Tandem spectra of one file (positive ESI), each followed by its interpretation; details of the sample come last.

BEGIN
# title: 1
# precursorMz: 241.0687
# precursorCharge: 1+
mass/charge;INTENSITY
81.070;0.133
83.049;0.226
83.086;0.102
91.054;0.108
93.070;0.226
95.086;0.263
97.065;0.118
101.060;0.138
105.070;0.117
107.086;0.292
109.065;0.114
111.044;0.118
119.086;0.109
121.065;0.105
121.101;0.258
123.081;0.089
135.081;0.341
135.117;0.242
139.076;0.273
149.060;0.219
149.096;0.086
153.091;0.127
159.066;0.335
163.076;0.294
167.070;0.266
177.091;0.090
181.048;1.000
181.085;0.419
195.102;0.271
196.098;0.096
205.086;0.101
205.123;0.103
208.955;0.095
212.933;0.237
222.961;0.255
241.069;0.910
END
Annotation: By mass alone: 159.066 C7H11O4+, 139.076 C8H11O2+, 111.044 C6H7O2+, 109.065 C7H9O+, 101.060 C5H9O2+, 97.065 C6H9O+, 93.070 C7H9+, 91.054 C7H7+, 83.086 C6H11+, 83.049 C5H7O+, 81.070 C6H9+. RT 47 s.

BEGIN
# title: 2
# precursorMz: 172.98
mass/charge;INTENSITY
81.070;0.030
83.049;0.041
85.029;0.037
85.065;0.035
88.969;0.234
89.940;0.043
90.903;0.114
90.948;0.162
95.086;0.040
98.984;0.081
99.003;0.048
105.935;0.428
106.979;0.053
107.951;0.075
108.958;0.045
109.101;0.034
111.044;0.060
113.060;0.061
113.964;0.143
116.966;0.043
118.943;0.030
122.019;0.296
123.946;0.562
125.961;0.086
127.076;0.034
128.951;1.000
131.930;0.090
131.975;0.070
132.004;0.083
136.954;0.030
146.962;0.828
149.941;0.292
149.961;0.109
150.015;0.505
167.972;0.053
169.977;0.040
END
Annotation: Likely inorganic or metal-containing ion. RT 48 s.

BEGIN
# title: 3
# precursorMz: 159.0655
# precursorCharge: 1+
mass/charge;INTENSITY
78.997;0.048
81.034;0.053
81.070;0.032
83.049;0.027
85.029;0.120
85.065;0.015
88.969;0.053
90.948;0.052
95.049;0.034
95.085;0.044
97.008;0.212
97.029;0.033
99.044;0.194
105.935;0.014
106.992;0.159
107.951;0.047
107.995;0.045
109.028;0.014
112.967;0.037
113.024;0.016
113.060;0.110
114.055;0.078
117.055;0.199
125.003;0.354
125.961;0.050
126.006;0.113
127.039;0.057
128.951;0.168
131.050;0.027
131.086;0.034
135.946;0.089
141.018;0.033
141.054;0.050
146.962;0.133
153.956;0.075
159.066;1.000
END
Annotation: By mass alone: 141.054 C7H9O3+, 127.039 C6H7O3+, 117.055 C5H9O3+, 114.055 C5H8NO2+, 113.060 C6H9O2+, 99.044 C5H7O2+, 97.029 C5H5O2+, 95.049 C6H7O+, 85.029 C4H5O2+, 83.049 C5H7O+, 81.070 C6H9+, 81.034 C5H5O+. RT 49 s.

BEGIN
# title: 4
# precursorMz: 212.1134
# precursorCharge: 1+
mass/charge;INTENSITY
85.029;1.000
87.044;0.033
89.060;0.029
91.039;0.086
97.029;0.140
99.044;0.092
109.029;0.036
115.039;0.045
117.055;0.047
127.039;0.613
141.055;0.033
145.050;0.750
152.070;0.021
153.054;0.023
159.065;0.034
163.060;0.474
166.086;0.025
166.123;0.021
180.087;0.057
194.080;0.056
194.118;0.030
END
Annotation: By mass alone: 91.039 C3H7O3+. RT 51 s.

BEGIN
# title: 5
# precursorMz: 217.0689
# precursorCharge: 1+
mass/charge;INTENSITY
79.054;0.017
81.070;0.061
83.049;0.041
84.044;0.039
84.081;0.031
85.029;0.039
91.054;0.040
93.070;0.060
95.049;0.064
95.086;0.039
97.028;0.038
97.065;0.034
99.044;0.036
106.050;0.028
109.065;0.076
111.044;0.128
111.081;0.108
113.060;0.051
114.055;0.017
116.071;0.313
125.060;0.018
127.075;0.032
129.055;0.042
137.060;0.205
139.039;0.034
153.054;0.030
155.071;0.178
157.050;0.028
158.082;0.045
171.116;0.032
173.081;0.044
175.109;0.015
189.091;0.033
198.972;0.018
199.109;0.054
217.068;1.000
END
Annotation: By mass alone: 157.050 C7H9O4+, 153.054 C8H9O3+, 139.039 C7H7O3+, 129.055 C6H9O3+, 127.075 C7H11O2+, 125.060 C7H9O2+, 114.055 C5H8NO2+, 113.060 C6H9O2+, 111.081 C7H11O+, 111.044 C6H7O2+, 109.065 C7H9O+, 106.050 C3H8NO3+, 99.044 C5H7O2+, 97.065 C6H9O+, 97.028 C5H5O2+, 95.049 C6H7O+, 93.070 C7H9+, 91.054 C7H7+, 84.044 C4H6NO+, 83.049 C5H7O+, 81.070 C6H9+, 79.054 C6H7+. RT 52 s.

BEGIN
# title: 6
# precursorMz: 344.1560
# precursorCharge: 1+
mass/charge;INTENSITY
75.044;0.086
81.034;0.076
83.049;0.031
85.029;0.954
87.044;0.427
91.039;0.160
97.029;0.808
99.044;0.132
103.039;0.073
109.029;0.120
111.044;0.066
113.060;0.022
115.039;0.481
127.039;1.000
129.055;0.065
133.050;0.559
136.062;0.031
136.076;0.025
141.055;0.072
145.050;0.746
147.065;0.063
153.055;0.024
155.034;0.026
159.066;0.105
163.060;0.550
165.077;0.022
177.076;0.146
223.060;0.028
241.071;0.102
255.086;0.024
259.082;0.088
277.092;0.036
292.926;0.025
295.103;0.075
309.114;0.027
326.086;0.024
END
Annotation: By mass alone: 163.060 C6H11O5+, 147.065 C6H11O4+, 141.055 C7H9O3+, 133.050 C5H9O4+, 129.055 C6H9O3+, 127.039 C6H7O3+, 115.039 C5H7O3+, 111.044 C6H7O2+, 109.029 C6H5O2+, 103.039 C4H7O3+, 99.044 C5H7O2+, 97.029 C5H5O2+, 91.039 C3H7O3+, 87.044 C4H7O2+, 85.029 C4H5O2+, 81.034 C5H5O+, 75.044 C3H7O2+. RT 52 s.

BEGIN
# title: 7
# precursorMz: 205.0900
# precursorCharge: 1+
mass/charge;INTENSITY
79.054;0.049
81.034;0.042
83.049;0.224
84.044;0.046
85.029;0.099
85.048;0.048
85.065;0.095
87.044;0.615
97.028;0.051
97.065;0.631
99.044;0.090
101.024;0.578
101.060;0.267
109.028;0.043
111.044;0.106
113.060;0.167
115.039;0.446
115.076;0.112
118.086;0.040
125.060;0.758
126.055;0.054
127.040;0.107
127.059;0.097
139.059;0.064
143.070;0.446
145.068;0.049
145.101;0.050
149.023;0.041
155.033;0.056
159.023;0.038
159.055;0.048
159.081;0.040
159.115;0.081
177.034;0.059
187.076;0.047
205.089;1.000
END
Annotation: By mass alone: 143.070 C7H11O3+, 115.076 C6H11O2+, 115.039 C5H7O3+, 113.060 C6H9O2+, 101.060 C5H9O2+, 101.024 C4H5O3+, 99.044 C5H7O2+, 97.065 C6H9O+, 87.044 C4H7O2+, 85.065 C5H9O+, 85.029 C4H5O2+, 83.049 C5H7O+. RT 52 s.

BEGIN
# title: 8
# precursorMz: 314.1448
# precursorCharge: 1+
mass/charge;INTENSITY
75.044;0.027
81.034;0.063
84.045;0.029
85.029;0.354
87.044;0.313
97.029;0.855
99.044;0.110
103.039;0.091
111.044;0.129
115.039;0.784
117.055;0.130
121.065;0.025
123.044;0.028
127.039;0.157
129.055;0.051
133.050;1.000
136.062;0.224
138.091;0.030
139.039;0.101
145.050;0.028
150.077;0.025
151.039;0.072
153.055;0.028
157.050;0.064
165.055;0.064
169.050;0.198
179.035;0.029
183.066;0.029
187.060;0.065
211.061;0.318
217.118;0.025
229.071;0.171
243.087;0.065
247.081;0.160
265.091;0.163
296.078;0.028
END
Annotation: By mass alone: 136.062 C5H6N5+, 133.050 C5H9O4+, 117.055 C5H9O3+, 111.044 C6H7O2+, 103.039 C4H7O3+, 99.044 C5H7O2+, 97.029 C5H5O2+, 87.044 C4H7O2+, 85.029 C4H5O2+, 81.034 C5H5O+. RT 53 s.

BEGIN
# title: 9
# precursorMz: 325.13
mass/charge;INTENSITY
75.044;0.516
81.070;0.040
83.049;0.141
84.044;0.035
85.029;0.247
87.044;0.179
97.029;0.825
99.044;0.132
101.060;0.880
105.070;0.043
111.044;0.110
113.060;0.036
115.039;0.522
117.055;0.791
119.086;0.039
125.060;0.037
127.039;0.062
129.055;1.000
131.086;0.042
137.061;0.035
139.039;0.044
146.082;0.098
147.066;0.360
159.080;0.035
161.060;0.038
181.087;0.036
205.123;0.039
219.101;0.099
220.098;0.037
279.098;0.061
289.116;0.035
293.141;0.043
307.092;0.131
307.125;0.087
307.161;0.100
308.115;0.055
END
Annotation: By mass alone: 147.066 C6H11O4+, 146.082 C6H12NO3+, 129.055 C6H9O3+, 127.039 C6H7O3+, 117.055 C5H9O3+, 115.039 C5H7O3+, 111.044 C6H7O2+, 101.060 C5H9O2+, 99.044 C5H7O2+, 97.029 C5H5O2+, 87.044 C4H7O2+, 85.029 C4H5O2+, 83.049 C5H7O+, 75.044 C3H7O2+. RT 53 s.

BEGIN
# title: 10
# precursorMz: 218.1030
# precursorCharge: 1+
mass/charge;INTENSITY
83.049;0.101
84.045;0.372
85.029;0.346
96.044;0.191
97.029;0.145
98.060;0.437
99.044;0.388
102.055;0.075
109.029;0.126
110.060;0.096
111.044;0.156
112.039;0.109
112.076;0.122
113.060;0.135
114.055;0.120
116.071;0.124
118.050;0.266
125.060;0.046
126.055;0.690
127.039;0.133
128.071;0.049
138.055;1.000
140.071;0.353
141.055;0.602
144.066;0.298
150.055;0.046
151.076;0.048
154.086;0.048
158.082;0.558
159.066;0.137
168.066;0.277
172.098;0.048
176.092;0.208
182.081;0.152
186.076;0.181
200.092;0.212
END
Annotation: By mass alone: 159.066 C7H11O4+, 158.082 C7H12NO3+, 144.066 C6H10NO3+, 141.055 C7H9O3+, 140.071 C7H10NO2+, 127.039 C6H7O3+, 126.055 C6H8NO2+, 118.050 C4H8NO3+, 116.071 C5H10NO2+, 114.055 C5H8NO2+, 113.060 C6H9O2+, 112.076 C6H10NO+, 112.039 C5H6NO2+, 111.044 C6H7O2+, 110.060 C6H8NO+, 102.055 C4H8NO2+, 99.044 C5H7O2+, 98.060 C5H8NO+, 97.029 C5H5O2+, 96.044 C5H6NO+, 85.029 C4H5O2+, 84.045 C4H6NO+, 83.049 C5H7O+. RT 54 s.

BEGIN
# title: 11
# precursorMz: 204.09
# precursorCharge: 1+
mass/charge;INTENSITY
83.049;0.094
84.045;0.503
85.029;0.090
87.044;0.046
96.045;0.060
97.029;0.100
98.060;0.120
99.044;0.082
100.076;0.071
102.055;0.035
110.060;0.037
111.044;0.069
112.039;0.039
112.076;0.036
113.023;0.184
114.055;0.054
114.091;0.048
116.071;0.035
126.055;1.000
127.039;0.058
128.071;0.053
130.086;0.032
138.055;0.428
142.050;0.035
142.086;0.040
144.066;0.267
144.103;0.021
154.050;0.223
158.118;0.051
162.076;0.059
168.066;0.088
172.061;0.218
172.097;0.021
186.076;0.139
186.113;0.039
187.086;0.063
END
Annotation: By mass alone: 138.055 C7H8NO2+, 100.076 C5H10NO+, 98.060 C5H8NO+, 96.045 C5H6NO+, 84.045 C4H6NO+, 83.049 C5H7O+. RT 55 s.

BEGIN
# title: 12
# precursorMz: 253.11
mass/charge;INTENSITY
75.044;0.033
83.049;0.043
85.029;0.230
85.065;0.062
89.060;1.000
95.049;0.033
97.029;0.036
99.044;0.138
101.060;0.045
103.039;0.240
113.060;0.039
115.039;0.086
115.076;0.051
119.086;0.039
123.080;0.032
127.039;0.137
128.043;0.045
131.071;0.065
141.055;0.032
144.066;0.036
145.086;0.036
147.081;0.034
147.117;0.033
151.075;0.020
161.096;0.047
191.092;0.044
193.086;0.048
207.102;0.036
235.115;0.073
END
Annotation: By mass alone: 131.071 C6H11O3+, 115.076 C6H11O2+, 103.039 C4H7O3+, 89.060 C4H9O2+, 85.065 C5H9O+. RT 56 s.

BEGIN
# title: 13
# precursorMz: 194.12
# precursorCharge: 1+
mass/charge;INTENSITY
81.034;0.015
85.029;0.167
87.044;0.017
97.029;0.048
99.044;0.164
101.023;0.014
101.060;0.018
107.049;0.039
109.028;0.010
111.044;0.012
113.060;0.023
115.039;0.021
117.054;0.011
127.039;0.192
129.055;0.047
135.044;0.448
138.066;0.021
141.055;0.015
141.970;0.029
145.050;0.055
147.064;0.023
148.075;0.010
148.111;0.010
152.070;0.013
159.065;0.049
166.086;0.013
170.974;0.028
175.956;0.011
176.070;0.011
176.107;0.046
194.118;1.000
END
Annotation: Not annotated. RT 57 s.

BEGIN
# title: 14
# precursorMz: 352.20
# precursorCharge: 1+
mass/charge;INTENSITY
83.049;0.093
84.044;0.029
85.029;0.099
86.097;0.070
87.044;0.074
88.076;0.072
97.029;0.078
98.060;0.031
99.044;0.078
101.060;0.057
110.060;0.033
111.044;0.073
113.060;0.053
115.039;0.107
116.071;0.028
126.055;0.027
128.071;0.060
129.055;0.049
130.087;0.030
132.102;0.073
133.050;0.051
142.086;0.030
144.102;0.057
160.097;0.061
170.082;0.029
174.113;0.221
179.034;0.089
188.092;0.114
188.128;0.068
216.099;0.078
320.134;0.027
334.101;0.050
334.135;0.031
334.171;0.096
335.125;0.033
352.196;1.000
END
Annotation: By mass alone: 174.113 C8H16NO3+, 160.097 C7H14NO3+, 144.102 C7H14NO2+, 142.086 C7H12NO2+, 133.050 C5H9O4+, 132.102 C6H14NO2+, 130.087 C6H12NO2+, 129.055 C6H9O3+, 128.071 C6H10NO2+, 126.055 C6H8NO2+, 116.071 C5H10NO2+, 115.039 C5H7O3+, 113.060 C6H9O2+, 111.044 C6H7O2+, 110.060 C6H8NO+, 101.060 C5H9O2+, 99.044 C5H7O2+, 98.060 C5H8NO+, 97.029 C5H5O2+, 88.076 C4H10NO+, 87.044 C4H7O2+, 86.097 C5H12N+, 85.029 C4H5O2+, 84.044 C4H6NO+, 83.049 C5H7O+. RT 57 s.

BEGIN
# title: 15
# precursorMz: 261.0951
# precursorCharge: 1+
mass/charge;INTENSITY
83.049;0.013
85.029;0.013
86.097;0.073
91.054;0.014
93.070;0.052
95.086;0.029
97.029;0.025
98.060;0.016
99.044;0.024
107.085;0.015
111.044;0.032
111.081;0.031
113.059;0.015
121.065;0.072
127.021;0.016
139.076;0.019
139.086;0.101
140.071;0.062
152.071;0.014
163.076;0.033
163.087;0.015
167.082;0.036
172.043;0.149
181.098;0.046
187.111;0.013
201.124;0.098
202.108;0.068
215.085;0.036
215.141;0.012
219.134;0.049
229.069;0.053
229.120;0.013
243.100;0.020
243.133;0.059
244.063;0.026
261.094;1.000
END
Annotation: By mass alone: 167.082 C8H11N2O2+, 152.071 C8H10NO2+, 140.071 C7H10NO2+, 139.086 C7H11N2O+, 121.065 C8H9O+, 113.059 C6H9O2+, 111.081 C7H11O+, 111.044 C6H7O2+, 107.085 C8H11+, 99.044 C5H7O2+, 98.060 C5H8NO+, 97.029 C5H5O2+, 95.086 C7H11+, 93.070 C7H9+, 91.054 C7H7+, 86.097 C5H12N+, 85.029 C4H5O2+, 83.049 C5H7O+. RT 57 s.

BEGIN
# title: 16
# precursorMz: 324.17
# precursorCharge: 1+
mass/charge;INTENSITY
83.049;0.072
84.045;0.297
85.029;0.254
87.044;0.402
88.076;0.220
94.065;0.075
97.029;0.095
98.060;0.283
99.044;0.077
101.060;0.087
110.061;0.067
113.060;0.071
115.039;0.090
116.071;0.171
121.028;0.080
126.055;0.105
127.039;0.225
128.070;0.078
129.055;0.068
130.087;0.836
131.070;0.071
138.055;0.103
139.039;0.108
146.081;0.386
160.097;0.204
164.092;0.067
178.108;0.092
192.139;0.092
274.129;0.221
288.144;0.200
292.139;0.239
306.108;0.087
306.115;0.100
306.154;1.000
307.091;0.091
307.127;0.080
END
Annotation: By mass alone: 164.092 C6H14NO4+, 160.097 C7H14NO3+, 146.081 C6H12NO3+, 138.055 C7H8NO2+, 131.070 C6H11O3+, 130.087 C6H12NO2+, 129.055 C6H9O3+, 128.070 C6H10NO2+, 126.055 C6H8NO2+, 116.071 C5H10NO2+, 115.039 C5H7O3+, 113.060 C6H9O2+, 101.060 C5H9O2+, 99.044 C5H7O2+, 98.060 C5H8NO+, 97.029 C5H5O2+, 94.065 C6H8N+, 88.076 C4H10NO+, 87.044 C4H7O2+, 85.029 C4H5O2+, 84.045 C4H6NO+, 83.049 C5H7O+. RT 57 s.

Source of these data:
Source given for the study: environmental samples
Instrument: Q Exactive
Preparation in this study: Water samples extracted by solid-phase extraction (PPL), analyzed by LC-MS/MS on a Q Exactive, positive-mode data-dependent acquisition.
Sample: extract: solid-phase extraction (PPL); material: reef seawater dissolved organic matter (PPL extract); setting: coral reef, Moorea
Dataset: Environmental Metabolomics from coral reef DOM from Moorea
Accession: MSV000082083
